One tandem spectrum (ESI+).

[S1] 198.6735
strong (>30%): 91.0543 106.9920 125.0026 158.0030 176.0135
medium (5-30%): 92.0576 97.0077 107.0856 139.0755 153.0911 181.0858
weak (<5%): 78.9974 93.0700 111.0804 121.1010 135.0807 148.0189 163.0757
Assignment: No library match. No confident formula. Elutes at 4.9 min.

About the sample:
Mass spectrometer: Q Exactive
Run type: blank
Study: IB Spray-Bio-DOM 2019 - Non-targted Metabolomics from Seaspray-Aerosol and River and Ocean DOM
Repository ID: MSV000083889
